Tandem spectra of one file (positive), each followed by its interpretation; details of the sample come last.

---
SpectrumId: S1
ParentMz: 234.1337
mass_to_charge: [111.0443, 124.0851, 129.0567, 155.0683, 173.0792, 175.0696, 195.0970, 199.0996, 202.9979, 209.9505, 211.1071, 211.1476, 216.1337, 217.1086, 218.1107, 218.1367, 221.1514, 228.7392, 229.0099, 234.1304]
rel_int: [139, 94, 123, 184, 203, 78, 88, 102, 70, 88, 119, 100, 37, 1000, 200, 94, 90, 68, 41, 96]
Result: The ion is C10H20NO5+. tR 3.9 min.

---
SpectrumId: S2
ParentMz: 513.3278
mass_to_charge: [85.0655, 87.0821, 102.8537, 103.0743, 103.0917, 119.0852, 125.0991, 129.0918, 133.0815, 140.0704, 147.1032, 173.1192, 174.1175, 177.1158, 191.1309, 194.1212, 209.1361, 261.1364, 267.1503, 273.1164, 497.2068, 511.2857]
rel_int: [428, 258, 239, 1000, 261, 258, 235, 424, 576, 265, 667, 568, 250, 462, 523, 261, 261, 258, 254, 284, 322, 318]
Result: By mass alone: 140.0704 C7H10NO2+, 119.0852 C9H11+. tR 3.8 min.

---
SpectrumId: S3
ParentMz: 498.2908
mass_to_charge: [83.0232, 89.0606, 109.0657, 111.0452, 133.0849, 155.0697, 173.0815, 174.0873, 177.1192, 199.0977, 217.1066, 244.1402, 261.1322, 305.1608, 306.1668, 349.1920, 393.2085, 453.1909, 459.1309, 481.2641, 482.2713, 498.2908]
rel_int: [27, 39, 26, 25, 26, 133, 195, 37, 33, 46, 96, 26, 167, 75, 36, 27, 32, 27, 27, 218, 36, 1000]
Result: Likely formula C22H40O11 ([M+NH4]+, ion C22H44NO11+). tR 3.7 min.
Assigned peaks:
89.0606: C4H9O2+
109.0657: C7H9O+
155.0697: C8H11O3+
173.0815: C8H13O4+
217.1066: C10H17O5+
261.1322: C12H21O6+
305.1608: C14H25O7+
481.2641: C22H41O11+ (loss of NH3)
498.2908: precursor
Candidates, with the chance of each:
O=C1CCCCC(=O)OCCOCCOCCOCCOCCOCCOCCOCCO1 as [M+NH4]+ (in silico): 13%
NCCOCCOCCOCCOCCOCCOCCOCCOC(=O)CCCCC(=O)O as [M+H]+: 3%
other: 84%

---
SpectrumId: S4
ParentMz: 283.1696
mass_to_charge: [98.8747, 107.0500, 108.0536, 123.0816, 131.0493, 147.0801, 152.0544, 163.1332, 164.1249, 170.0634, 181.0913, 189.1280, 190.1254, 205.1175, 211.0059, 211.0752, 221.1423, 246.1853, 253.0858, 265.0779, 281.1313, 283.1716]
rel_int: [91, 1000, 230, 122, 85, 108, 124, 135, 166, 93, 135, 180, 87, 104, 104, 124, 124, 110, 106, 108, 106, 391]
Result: The ion is C19H23O2+. tR 3.7 min.

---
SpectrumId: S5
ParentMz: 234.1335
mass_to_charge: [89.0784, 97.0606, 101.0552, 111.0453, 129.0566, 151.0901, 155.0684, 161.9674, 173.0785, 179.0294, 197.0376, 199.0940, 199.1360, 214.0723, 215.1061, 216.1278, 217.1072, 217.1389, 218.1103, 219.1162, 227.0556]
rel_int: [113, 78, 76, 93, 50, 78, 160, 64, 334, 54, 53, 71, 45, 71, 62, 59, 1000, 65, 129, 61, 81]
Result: The ion is C10H20NO5+. A better scan would help confirm this. tR 3.9 min.
Assigned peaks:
217.1072: C10H17O5+ (loss of NH3)

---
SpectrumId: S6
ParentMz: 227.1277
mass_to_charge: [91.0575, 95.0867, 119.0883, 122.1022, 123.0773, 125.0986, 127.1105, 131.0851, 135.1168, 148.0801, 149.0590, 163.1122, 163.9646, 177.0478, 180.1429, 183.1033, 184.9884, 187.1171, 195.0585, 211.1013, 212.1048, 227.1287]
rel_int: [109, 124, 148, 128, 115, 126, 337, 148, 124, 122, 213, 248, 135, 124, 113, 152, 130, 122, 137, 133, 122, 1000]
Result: Best ion formula, uncertain: C12H19O4+. tR 3.8 min.

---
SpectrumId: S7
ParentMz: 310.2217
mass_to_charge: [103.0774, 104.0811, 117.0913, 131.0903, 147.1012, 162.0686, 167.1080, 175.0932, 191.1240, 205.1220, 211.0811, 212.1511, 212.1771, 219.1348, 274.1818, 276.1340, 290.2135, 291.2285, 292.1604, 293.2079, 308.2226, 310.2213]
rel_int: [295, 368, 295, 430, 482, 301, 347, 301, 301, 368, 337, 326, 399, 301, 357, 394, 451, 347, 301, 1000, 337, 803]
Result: By mass alone: 117.0913 C6H13O2+, 104.0811 C3H10N3O+. tR 3.8 min.

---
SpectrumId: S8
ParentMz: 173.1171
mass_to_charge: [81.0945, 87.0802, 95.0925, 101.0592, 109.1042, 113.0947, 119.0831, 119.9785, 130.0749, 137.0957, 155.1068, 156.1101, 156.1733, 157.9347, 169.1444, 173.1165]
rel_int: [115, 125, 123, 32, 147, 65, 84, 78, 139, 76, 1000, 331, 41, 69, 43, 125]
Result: Likely formula C9H16O3 ([M+H]+, ion C9H17O3+). A better scan would help confirm this. tR 3.9 min.
Assigned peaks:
87.0802: C5H11O+ (loss of C4H6O2)
137.0957: C9H13O+ (loss of 2 H2O)
155.1068: C9H15O2+ (loss of H2O)
173.1165: precursor
Candidates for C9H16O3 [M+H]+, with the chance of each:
4-oxononanoic acid, CCCCCC(=O)CCC(=O)O: 18%
6-(2-hydroxybutyl)oxan-2-one, CCC(O)CC1CCCC(=O)O1: 5%
other: 77%

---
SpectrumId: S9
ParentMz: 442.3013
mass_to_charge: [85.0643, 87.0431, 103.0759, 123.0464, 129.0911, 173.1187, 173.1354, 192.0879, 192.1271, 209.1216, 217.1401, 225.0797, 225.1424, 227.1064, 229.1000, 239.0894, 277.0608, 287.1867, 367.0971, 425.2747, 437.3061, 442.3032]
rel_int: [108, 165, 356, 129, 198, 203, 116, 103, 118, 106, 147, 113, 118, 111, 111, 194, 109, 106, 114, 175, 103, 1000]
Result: Neutral losses: NH3 to 425.2747. By mass alone: 129.0911 C7H13O2+, 103.0759 C5H11O2+. tR 3.6 min.

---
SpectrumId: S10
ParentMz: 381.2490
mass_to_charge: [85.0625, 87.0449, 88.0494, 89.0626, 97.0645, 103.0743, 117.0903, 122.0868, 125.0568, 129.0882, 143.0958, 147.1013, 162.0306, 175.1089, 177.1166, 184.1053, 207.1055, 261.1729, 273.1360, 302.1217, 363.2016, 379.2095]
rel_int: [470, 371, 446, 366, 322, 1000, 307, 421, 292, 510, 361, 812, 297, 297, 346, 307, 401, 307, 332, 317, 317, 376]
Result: Best ion formula, uncertain: C18H37O8+. Much of the strong signal is not assigned to this ion. tR 3.6 min.

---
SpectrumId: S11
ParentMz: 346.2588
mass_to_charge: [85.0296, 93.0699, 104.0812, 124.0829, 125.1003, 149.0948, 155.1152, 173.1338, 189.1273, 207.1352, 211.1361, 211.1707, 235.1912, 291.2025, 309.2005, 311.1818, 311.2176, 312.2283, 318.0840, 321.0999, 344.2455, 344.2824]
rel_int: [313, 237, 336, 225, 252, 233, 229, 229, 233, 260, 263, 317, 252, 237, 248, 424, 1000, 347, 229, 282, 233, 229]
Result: Best ion formula, uncertain: C18H36NO5+. A better scan would help confirm this. tR 3.9 min.

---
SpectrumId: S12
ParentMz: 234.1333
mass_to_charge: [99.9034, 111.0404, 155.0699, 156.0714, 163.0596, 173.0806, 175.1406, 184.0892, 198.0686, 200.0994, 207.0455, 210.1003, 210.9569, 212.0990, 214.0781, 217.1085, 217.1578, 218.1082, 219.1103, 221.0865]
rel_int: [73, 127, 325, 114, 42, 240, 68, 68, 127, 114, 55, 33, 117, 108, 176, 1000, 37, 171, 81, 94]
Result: Best ion formula, uncertain: C10H20NO5+. tR 3.9 min.

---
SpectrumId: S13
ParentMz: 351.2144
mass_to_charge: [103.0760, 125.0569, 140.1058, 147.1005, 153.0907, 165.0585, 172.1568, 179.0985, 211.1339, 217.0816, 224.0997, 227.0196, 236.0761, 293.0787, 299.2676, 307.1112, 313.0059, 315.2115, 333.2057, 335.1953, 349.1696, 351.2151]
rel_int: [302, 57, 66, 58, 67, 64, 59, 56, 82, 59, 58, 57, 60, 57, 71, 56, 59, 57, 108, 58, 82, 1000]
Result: Best ion formula, uncertain: C18H32NaO5+. Another ion of the same compound would help confirm this. tR 3.9 min.

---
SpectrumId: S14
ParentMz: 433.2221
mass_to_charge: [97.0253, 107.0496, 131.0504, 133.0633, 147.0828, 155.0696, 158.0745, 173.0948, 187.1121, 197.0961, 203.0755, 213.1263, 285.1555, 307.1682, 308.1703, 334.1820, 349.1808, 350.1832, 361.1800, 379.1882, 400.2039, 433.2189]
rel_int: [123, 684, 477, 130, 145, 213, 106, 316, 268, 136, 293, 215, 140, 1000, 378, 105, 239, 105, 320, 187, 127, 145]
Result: Best ion formula, uncertain: C24H33O7+. tR 3.7 min.

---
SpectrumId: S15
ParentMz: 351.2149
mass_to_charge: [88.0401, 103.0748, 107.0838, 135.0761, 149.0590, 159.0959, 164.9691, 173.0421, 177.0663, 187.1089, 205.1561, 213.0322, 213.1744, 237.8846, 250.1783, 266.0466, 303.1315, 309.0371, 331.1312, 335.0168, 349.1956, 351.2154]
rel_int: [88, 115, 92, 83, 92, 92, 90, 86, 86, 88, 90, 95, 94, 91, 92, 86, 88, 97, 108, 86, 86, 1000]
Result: Best ion formula, uncertain: C18H32NaO5+. Another ion of the same compound would help confirm this. tR 3.8 min.

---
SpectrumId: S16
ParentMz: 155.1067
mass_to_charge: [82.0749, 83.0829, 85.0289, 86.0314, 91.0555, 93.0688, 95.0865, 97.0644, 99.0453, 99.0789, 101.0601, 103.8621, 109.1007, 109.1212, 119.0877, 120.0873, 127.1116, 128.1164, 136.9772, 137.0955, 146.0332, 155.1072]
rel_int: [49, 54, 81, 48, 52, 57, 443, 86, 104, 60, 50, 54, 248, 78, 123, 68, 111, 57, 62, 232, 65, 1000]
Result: The ion is C9H15O2+. A better scan would help confirm this. tR 3.7 min.

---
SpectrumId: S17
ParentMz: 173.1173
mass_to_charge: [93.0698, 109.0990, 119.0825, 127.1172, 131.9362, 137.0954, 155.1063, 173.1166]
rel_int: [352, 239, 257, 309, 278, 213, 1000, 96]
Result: Likely formula C9H16O3 ([M+H]+, ion C9H17O3+). A better scan would help confirm this. tR 3.9 min.
Assigned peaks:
93.0698: C7H9+ (loss of C2H8O3)
137.0954: C9H13O+ (loss of 2 H2O)
155.1063: C9H15O2+ (loss of H2O)
173.1166: precursor
Candidates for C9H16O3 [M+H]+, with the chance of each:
4-oxononanoic acid, CCCCCC(=O)CCC(=O)O: 18%
6-(2-hydroxybutyl)oxan-2-one, CCC(O)CC1CCCC(=O)O1: 5%
other: 77%

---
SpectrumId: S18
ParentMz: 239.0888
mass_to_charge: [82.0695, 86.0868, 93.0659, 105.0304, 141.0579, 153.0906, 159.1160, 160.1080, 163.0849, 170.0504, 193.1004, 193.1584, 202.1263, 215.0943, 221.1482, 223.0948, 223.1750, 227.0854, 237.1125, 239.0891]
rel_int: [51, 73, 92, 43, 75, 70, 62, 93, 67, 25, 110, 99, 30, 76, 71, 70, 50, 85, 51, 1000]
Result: Best ion formula, uncertain: C10H16NaO5+. Another ion of the same compound would help confirm this. tR 3.6 min.

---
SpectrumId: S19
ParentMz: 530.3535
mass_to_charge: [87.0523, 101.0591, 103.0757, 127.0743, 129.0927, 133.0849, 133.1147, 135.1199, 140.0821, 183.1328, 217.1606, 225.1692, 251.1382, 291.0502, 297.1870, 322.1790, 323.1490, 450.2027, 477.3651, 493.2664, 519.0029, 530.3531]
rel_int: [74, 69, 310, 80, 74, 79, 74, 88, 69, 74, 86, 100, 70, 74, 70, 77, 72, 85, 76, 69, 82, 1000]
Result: Best ion formula, uncertain: C24H52NO11+. The call may need more than this one scan. tR 3.7 min.

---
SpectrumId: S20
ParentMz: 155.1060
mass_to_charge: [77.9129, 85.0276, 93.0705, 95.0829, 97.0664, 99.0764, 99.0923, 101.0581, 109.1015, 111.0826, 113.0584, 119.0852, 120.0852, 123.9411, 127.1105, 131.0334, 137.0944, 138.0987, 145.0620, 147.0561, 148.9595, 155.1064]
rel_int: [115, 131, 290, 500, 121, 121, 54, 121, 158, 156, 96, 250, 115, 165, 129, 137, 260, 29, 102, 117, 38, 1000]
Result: Neutral losses: H2O to 137.0944, CO to 127.1105, 2 H2O to 119.0852, C3H6 to 113.0584. By mass alone: 109.1015 C8H13+, 99.0923 C5H11N2+, 93.0705 C7H9+. tR 3.6 min.

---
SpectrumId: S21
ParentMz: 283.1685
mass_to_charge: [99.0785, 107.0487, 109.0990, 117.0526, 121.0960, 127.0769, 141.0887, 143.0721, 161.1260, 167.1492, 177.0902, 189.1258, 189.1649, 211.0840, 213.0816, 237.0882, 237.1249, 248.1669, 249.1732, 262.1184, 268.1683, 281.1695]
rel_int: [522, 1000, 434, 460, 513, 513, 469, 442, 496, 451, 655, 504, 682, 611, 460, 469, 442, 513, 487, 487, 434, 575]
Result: The ion is C19H23O2+. A better scan would help confirm this. Much of the strong signal is not assigned to this ion. tR 3.8 min.

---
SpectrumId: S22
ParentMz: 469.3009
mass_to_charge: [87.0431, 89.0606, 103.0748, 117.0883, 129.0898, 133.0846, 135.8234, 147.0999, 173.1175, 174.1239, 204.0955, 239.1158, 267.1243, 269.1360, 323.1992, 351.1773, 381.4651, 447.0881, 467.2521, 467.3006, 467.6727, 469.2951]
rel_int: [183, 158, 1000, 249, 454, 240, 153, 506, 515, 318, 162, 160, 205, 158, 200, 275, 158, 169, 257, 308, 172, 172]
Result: Best ion formula, uncertain: C22H45O10+. Much of the strong signal is not assigned to this ion. tR 3.8 min.

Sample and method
Organism: Homo sapiens
Mass spectrometer: maXis
Study design: Skin swabs from a single volunteer were collected at psoriasis lesions and at nearby healthy skin to compare skin metabolites. The design is a pilot observational comparison of lesional versus healthy skin, with blanks and empty swabs.
Extract: ethanol-water (1:1)
Clinical group: psoriasis
Material: skin swab
Method: C18 reverse phase, ESI positive, maXis
Project: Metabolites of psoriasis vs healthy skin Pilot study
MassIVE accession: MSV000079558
